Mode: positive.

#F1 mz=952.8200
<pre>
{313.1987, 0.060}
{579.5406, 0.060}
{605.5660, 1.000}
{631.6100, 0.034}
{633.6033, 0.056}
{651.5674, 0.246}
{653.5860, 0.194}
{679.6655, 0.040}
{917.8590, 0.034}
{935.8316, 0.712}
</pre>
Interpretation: Best ion formula, uncertain: C61H110NO6+. This scan alone may not settle the call. Eluted at 69.2 min.

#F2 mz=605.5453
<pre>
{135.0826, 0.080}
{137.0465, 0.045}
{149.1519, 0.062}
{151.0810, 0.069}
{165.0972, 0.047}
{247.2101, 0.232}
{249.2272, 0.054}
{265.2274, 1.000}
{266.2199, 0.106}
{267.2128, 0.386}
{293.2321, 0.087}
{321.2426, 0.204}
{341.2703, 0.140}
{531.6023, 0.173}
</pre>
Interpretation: Composition C39H73O4+; not identified further. This scan alone may not settle the call. Eluted at 69.7 min.

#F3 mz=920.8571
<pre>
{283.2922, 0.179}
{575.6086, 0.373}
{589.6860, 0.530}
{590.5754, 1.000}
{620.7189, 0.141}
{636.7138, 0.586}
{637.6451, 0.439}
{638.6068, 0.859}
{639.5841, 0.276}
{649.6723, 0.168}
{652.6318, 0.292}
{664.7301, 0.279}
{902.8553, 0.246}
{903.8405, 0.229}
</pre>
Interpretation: Peaks explained: 638.6068 C40H80NO4+, 637.6451 C42H85O3+. Composition C58H114NO6+; not identified further. Eluted at 69.2 min.

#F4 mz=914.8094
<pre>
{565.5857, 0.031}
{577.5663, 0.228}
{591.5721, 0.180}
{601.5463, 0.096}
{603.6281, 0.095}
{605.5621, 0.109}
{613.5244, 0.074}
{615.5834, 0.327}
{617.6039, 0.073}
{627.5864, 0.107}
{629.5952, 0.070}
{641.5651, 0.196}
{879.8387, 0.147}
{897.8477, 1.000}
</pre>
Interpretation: Peaks explained: 641.5651 C39H77O6+, 627.5864 C39H79O5+, 577.5663 C42H73+. Best ion formula, uncertain: C58H108NO6+. Eluted at 68.7 min.

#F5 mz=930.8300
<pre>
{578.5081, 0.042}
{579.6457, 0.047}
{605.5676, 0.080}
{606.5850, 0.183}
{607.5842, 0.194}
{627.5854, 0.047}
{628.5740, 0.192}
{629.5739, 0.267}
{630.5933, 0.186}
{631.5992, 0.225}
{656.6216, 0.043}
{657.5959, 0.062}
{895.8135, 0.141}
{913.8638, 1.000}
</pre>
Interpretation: Composition C59H110NO6+; not identified further. The selected precursor is its M+2 isotope peak. Eluted at 69.5 min.

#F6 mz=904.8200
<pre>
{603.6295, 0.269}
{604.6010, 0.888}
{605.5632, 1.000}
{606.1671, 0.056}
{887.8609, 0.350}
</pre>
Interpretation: Best ion formula, uncertain: C57H108NO6+. The selected precursor is its M+2 isotope peak. Eluted at 68.6 min.

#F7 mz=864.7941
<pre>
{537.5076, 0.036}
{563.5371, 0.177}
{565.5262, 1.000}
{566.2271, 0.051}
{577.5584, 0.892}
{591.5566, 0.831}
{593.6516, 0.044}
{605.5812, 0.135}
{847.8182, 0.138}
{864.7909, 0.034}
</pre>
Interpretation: Composition C54H106NO6+; not identified further. This scan alone may not settle the call. Eluted at 69.4 min.

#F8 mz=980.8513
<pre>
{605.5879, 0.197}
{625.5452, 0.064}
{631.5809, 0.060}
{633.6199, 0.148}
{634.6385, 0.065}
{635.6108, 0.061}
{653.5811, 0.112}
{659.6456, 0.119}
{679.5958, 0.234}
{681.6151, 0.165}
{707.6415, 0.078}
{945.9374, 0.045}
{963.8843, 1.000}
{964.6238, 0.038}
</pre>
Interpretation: Best ion formula, uncertain: C63H114NO6+. This scan alone may not settle the call. Much of the strong signal is not assigned to this ion. Eluted at 69.8 min.

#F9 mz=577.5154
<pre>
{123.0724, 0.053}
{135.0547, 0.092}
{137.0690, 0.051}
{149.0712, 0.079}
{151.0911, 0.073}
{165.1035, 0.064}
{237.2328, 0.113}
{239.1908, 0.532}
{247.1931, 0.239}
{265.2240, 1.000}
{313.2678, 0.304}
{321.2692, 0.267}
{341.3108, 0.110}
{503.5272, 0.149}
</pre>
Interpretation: Best ion formula, uncertain: C37H69O4+. This scan alone may not settle the call. Eluted at 69.6 min.

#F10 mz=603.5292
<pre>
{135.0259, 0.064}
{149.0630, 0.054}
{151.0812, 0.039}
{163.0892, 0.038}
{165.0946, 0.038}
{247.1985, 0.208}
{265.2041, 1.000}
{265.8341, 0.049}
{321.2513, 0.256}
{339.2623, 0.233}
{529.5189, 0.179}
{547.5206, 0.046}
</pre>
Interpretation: Best ion formula, uncertain: C39H71O4+. This scan alone may not settle the call. Much of the strong signal is not assigned to this ion. Eluted at 68.6 min.

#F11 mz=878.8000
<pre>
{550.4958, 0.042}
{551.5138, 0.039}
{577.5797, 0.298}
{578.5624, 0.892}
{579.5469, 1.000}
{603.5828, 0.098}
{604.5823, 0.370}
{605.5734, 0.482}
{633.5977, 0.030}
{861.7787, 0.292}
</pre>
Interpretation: Best ion formula, uncertain: C55H106NO6+. The selected precursor is its M+2 isotope peak. Eluted at 68.7 min.

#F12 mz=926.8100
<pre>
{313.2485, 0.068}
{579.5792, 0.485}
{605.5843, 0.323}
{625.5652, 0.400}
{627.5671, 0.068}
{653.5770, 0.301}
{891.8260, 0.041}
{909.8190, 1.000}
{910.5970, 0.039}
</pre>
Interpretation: Composition C59H108NO6+; not identified further. Eluted at 69.1 min.

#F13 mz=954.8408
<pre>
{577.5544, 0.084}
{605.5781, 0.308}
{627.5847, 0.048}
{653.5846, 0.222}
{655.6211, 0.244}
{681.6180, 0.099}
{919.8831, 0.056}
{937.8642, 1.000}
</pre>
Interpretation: Best ion formula, uncertain: C61H112NO6+. This scan alone may not settle the call. Much of the strong signal is not assigned to this ion. Eluted at 69.6 min.

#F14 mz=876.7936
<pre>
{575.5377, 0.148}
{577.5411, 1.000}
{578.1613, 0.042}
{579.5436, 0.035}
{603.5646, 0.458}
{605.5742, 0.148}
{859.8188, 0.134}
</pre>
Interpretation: Best ion formula, uncertain: C55H106NO6+. Eluted at 69.2 min.

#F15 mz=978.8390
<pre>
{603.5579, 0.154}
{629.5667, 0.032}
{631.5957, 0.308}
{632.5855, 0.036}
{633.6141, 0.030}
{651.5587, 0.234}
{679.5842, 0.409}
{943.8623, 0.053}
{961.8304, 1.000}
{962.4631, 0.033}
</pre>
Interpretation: Best ion formula, uncertain: C63H112NO6+. This scan alone may not settle the call. Eluted at 68.5 min.

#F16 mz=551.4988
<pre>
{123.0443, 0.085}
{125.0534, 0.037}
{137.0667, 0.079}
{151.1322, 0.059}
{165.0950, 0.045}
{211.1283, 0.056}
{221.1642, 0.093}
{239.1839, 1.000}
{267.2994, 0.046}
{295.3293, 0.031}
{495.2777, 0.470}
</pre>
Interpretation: Composition C35H67O4+; not identified further. This scan alone may not settle the call. Eluted at 69.1 min.

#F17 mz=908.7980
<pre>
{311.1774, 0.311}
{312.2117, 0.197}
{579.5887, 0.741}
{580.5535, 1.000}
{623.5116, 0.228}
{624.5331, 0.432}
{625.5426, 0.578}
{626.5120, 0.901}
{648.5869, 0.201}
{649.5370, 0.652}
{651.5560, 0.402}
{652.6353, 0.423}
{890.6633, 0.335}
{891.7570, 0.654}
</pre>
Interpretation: Assigned ions: 652.6353 C45H82NO+, 648.5869 C41H78NO4+, 626.5120 C40H68NO4+, 624.5331 C41H70NO3+, 311.1774 C24H23+. Best ion formula, uncertain: C59H106NO5+. Eluted at 68.5 min.

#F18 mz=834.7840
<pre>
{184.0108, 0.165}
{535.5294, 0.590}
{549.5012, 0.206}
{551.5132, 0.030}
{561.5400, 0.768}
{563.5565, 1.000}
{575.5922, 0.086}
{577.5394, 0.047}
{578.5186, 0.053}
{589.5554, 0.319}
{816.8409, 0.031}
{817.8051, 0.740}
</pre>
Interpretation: Best ion formula, uncertain: C53H104NO5+. Eluted at 69.7 min.

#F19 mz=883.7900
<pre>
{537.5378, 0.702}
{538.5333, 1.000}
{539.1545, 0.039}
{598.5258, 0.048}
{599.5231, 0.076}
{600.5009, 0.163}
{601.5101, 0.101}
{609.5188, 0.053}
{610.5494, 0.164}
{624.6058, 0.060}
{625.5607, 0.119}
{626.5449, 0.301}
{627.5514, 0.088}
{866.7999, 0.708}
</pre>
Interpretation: Best ion formula, uncertain: C57H104NO5+. The selected precursor is its M+1 isotope peak. Eluted at 69.2 min.

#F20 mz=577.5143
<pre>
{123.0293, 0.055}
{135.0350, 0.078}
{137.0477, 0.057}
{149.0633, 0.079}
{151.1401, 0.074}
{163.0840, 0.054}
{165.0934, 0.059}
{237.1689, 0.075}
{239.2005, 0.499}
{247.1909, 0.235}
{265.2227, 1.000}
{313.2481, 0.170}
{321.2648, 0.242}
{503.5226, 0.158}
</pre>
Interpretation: Best ion formula, uncertain: C37H69O4+. This scan alone may not settle the call. Eluted at 68.5 min.

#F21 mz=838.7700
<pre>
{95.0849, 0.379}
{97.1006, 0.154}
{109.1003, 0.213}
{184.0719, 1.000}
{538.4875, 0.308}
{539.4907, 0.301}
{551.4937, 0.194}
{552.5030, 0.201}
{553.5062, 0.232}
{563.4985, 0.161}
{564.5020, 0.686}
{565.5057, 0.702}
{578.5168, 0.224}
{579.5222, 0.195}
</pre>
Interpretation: Fragments with one fitting formula: 109.1003 C8H13+, 97.1006 C7H13+, 95.0849 C7H11+. Eluted at 68.4 min.

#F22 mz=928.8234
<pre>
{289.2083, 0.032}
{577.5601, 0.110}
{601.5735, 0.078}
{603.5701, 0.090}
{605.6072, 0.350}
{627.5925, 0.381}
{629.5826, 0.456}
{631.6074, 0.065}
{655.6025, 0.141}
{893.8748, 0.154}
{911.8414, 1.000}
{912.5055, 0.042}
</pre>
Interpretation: Composition C59H110NO6+; not identified further. This scan alone may not settle the call. Eluted at 69.3 min.

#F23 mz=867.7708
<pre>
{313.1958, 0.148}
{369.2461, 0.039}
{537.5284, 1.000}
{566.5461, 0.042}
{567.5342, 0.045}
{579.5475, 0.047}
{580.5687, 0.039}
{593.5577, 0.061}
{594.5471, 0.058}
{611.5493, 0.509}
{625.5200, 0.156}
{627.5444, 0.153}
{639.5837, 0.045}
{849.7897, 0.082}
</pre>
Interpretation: Best ion formula, uncertain: C57H103O5+. This scan alone may not settle the call. Eluted at 69.7 min.

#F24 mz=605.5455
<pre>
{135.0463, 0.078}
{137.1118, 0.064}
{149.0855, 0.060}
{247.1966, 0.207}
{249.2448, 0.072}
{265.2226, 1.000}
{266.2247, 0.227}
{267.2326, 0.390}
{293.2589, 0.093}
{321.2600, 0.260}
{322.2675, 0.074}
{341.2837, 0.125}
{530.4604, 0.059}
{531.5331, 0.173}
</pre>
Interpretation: Composition C39H73O4+; not identified further. This scan alone may not settle the call. Eluted at 68.6 min.

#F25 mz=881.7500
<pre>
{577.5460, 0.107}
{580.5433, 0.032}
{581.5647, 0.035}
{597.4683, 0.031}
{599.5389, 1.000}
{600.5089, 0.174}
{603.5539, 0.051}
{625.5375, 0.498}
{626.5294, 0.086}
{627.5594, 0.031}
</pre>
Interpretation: Composition C55H102NaO6+; not identified further. This scan alone may not settle the call. Eluted at 68.9 min.

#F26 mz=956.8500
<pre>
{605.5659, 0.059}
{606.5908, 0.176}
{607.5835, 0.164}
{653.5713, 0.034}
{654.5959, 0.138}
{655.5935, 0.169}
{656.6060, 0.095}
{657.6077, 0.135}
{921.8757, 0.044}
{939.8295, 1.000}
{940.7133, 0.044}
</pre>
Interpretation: Best ion formula, uncertain: C61H112NO6+. The selected precursor is its M+2 isotope peak. Eluted at 69.8 min.

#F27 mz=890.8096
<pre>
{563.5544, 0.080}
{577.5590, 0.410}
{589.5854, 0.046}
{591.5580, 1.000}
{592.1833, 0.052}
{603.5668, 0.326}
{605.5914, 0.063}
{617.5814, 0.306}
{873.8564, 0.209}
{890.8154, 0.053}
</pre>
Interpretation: Best ion formula, uncertain: C56H108NO6+. This scan alone may not settle the call. Eluted at 69.4 min.

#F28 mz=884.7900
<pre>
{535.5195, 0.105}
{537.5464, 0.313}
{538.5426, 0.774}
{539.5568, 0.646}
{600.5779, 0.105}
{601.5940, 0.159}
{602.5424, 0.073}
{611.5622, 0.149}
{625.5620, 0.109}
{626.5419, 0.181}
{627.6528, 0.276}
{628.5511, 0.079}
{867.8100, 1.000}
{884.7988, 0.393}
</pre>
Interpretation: Best ion formula, uncertain: C57H104NO5+. The selected precursor is its M+2 isotope peak. Eluted at 69.2 min.

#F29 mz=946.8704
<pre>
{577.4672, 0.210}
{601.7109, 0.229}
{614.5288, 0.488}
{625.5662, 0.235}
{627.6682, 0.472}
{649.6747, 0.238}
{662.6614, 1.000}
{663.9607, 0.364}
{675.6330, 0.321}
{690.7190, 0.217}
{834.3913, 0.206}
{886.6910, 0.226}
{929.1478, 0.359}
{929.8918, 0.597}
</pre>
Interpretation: Best ion formula, uncertain: C60H116NO6+. This scan alone may not settle the call. Eluted at 69.0 min.

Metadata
Organism: Homo sapiens
MS platform: LTQ Orbitrap Velos
Study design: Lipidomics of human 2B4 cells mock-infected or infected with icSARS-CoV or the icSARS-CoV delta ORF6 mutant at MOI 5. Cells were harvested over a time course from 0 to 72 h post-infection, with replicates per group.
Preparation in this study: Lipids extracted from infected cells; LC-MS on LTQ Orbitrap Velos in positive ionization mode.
Time: 12 h post-infection
Dose: MOI 5
Material: cells
Strain: 2B4
Treatment: icSARS-CoV delta ORF6 mutant infection
Method: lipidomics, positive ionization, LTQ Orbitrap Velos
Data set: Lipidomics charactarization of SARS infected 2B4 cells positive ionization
Keywords: proteomics
MassIVE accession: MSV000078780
